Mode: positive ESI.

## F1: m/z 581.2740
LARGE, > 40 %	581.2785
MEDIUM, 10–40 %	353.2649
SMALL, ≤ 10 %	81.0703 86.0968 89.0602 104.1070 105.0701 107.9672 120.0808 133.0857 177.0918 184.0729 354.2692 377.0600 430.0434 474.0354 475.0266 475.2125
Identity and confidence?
Low-mass fragments fit 120.0808 C8H10N+, 105.0701 C8H9+, 104.1070 C5H14NO+, 89.0602 C4H9O2+, 86.0968 C5H12N+, 81.0703 C6H9+. RT 877 s.

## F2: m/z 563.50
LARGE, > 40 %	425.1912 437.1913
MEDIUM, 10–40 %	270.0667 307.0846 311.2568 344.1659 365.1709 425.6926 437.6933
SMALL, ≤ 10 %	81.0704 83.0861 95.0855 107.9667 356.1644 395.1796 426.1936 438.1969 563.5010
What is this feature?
Low-mass fragments fit 95.0855 C7H11+, 81.0704 C6H9+. RT 880 s.

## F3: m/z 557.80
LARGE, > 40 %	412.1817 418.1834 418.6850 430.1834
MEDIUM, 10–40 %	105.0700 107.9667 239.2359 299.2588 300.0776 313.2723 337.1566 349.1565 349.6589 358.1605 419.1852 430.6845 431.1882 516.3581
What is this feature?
Low-mass fragments fit 105.0700 C8H9+. RT 880 s.

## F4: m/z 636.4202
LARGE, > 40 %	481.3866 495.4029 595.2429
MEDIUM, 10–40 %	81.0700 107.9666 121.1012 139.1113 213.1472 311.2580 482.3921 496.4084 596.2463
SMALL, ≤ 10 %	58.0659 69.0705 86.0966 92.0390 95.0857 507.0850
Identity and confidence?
Low-mass fragments fit 121.1012 C9H13+, 95.0857 C7H11+, 86.0966 C5H12N+, 81.0700 C6H9+, 69.0705 C5H9+, 58.0659 C3H8N+. RT 880 s.

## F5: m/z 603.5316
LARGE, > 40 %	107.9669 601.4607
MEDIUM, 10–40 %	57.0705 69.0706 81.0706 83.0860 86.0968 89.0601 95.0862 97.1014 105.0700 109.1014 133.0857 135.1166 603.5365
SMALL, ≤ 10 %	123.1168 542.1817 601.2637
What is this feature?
Low-mass fragments fit 135.1166 C10H15+, 123.1168 C9H15+, 109.1014 C8H13+, 105.0700 C8H9+, 97.1014 C7H13+, 95.0862 C7H11+, 89.0601 C4H9O2+, 86.0968 C5H12N+, 83.0860 C6H11+, 81.0706 C6H9+, 69.0706 C5H9+, 57.0705 C4H9+. RT 883 s.

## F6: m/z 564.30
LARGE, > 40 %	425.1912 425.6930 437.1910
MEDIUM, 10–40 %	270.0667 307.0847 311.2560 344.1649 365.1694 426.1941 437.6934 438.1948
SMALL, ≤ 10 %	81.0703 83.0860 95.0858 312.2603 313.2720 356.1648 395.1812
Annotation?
Low-mass fragments fit 95.0858 C7H11+, 83.0860 C6H11+, 81.0703 C6H9+. RT 885 s.

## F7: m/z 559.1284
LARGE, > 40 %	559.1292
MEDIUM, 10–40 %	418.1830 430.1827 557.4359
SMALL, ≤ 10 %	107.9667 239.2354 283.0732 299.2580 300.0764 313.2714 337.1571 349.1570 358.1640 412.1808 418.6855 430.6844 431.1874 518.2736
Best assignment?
No confident match or formula. RT 885 s.

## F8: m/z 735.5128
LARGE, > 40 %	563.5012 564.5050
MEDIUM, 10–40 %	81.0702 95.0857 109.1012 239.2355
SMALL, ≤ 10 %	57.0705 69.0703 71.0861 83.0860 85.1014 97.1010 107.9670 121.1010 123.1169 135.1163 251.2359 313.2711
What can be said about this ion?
Low-mass fragments fit 109.1012 C8H13+, 97.1010 C7H13+, 95.0857 C7H11+, 85.1014 C6H13+, 83.0860 C6H11+, 81.0702 C6H9+, 71.0861 C5H11+, 69.0703 C5H9+, 57.0705 C4H9+. RT 886 s.

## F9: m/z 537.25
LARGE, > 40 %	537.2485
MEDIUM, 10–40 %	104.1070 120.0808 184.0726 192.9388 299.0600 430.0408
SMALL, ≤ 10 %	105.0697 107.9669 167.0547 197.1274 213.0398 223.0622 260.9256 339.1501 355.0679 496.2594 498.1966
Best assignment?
Low-mass fragments fit 120.0808 C8H10N+, 105.0697 C8H9+, 104.1070 C5H14NO+. RT 887 s.

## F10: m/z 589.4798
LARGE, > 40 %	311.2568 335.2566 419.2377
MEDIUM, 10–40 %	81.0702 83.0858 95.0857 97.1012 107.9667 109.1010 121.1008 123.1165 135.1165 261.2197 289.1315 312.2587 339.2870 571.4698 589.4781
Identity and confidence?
Low-mass fragments fit 135.1165 C10H15+, 123.1165 C9H15+, 121.1008 C9H13+, 109.1010 C8H13+, 97.1012 C7H13+, 95.0857 C7H11+, 83.0858 C6H11+, 81.0702 C6H9+. RT 888 s.

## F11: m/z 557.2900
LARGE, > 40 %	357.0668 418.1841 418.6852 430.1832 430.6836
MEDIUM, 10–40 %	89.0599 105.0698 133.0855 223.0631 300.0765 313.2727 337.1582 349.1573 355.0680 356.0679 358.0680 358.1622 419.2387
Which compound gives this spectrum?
Low-mass fragments fit 105.0698 C8H9+, 89.0599 C4H9O2+. RT 889 s.

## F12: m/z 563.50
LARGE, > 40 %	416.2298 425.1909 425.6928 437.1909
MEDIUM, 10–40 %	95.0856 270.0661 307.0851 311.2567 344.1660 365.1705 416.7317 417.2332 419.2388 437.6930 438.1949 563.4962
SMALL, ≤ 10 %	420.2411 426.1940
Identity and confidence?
Low-mass fragments fit 95.0856 C7H11+. RT 890 s.

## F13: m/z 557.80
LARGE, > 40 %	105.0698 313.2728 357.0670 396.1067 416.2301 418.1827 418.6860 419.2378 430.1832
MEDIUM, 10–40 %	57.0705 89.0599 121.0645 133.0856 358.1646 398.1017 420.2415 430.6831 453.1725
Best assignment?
Low-mass fragments fit 105.0698 C8H9+, 89.0599 C4H9O2+, 57.0705 C4H9+. RT 890 s.

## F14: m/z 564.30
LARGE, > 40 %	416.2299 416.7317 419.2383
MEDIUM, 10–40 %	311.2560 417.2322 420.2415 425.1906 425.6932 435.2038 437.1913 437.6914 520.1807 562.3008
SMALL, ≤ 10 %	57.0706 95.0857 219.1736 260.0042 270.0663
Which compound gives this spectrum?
Low-mass fragments fit 95.0857 C7H11+, 57.0706 C4H9+. RT 891 s.

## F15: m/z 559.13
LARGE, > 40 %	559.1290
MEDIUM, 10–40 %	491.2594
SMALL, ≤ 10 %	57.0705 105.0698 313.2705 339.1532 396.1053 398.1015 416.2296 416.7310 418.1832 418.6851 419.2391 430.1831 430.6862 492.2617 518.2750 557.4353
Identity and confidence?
Low-mass fragments fit 105.0698 C8H9+, 57.0705 C4H9+. RT 895 s.

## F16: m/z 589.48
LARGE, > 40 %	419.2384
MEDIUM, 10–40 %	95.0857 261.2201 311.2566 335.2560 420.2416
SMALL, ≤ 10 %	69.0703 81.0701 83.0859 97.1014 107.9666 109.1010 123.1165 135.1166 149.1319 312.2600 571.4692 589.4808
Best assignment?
Low-mass fragments fit 135.1166 C10H15+, 123.1165 C9H15+, 109.1010 C8H13+, 97.1014 C7H13+, 95.0857 C7H11+, 83.0859 C6H11+, 81.0701 C6H9+. RT 896 s.

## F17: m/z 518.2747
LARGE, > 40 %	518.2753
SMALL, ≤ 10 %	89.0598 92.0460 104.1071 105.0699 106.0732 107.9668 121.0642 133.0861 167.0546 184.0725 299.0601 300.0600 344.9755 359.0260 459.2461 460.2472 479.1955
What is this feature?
Low-mass fragments fit 133.0861 C6H13O3+, 105.0699 C8H9+, 104.1071 C5H14NO+, 89.0598 C4H9O2+. RT 897 s.

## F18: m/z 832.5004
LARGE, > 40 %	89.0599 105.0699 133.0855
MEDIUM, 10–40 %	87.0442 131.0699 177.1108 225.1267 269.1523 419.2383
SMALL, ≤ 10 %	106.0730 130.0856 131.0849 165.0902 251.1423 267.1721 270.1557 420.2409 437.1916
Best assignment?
Low-mass fragments fit 105.0699 C8H9+, 89.0599 C4H9O2+, 87.0442 C4H7O2+. RT 897 s.

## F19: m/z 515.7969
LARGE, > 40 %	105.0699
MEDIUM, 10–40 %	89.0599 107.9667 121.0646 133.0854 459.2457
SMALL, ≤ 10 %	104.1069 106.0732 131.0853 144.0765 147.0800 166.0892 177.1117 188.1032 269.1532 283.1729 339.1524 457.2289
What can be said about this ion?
Low-mass fragments fit 105.0699 C8H9+, 89.0599 C4H9O2+. RT 897 s.

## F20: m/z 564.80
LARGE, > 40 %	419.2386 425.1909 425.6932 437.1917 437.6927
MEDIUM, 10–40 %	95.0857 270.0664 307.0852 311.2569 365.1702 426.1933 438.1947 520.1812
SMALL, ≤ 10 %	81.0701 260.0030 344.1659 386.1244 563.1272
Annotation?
Low-mass fragments fit 95.0857 C7H11+, 81.0701 C6H9+. RT 898 s.

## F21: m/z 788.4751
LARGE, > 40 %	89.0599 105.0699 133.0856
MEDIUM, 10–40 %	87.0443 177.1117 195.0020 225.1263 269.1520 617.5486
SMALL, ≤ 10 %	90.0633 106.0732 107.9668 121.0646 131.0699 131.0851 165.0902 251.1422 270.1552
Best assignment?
Low-mass fragments fit 131.0851 C10H11+, 105.0699 C8H9+, 89.0599 C4H9O2+, 87.0443 C4H7O2+. RT 900 s.

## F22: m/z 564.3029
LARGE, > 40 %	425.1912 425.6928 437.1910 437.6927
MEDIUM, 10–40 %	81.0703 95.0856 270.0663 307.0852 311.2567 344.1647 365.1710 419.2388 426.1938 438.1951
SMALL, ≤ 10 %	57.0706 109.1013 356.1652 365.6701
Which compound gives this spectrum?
Low-mass fragments fit 109.1013 C8H13+, 95.0856 C7H11+, 81.0703 C6H9+, 57.0706 C4H9+. RT 900 s.

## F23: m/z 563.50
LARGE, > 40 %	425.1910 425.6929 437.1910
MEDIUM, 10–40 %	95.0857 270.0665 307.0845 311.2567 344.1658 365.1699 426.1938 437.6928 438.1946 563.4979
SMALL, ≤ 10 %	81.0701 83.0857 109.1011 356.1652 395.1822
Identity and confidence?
Low-mass fragments fit 109.1011 C8H13+, 95.0857 C7H11+, 83.0857 C6H11+, 81.0701 C6H9+. RT 901 s.

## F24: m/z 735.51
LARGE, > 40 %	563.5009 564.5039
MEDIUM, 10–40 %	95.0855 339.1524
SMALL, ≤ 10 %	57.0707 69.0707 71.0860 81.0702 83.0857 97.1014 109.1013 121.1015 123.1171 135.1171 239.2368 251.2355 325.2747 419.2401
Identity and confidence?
Low-mass fragments fit 123.1171 C9H15+, 109.1013 C8H13+, 97.1014 C7H13+, 95.0855 C7H11+, 83.0857 C6H11+, 81.0702 C6H9+, 71.0860 C5H11+, 69.0707 C5H9+, 57.0707 C4H9+. RT 901 s.

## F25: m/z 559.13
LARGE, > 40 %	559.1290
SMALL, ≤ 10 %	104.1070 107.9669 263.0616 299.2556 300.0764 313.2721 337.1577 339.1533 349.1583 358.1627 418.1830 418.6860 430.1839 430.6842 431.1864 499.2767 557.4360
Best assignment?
Low-mass fragments fit 104.1070 C5H14NO+. RT 902 s.

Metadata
Organism or sample type: Nostoc punctiforme
MS platform: Q Exactive
Preparation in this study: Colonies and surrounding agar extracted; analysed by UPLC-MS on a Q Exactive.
Strain: ATCC 29133 (PCC 73102)
Extract: agar surrounding colonies
Genotype: pks2 knockout
Project: Nostoc punctiforme ATCC 29133
